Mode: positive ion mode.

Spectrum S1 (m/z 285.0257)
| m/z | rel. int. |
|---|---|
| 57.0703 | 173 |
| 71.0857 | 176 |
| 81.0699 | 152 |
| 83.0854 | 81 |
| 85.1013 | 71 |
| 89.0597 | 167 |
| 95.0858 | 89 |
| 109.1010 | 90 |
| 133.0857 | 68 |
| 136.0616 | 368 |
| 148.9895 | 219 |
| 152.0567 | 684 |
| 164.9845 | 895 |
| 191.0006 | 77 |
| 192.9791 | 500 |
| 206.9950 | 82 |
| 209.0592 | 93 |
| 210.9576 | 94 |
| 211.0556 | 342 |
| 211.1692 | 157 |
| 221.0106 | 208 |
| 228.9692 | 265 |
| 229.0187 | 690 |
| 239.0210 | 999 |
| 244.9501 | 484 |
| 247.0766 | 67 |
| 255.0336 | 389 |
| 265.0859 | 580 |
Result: Likely iron adduct ion: FeC7H17O8+. This scan alone may not settle the call. Retention time: 1.1 min.

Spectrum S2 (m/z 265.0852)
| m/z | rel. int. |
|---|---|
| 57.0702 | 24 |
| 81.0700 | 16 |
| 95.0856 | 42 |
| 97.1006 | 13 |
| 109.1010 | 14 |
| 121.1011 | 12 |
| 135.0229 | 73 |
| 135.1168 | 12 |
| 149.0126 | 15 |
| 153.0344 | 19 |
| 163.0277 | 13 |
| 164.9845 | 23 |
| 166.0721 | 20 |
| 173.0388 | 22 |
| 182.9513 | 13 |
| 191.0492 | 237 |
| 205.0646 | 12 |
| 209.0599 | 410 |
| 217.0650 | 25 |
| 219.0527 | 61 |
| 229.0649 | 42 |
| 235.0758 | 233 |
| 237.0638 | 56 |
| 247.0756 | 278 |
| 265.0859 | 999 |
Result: Likely calcium adduct ion: CaC12H16N3Na+. This scan alone may not settle the call. Retention time: 1.1 min.

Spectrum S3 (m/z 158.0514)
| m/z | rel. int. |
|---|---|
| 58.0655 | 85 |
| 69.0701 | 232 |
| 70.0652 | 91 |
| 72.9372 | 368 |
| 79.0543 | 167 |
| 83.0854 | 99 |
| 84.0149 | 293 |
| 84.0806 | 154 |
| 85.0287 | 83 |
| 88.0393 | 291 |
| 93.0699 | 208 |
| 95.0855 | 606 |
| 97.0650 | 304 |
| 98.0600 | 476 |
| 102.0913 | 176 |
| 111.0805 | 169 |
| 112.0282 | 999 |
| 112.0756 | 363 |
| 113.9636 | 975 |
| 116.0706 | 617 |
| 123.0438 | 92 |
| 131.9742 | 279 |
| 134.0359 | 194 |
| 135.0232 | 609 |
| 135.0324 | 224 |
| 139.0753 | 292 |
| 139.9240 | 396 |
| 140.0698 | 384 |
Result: Fragments with one fitting formula: 112.0756 C6H10NO+, 98.0600 C5H8NO+, 97.0650 C6H9O+, 84.0806 C5H10N+, 79.0543 C6H7+. Retention time: 1.1 min.

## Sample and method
Sample origin: Mandrillus sphinx
Acquired on: Q Exactive
Sample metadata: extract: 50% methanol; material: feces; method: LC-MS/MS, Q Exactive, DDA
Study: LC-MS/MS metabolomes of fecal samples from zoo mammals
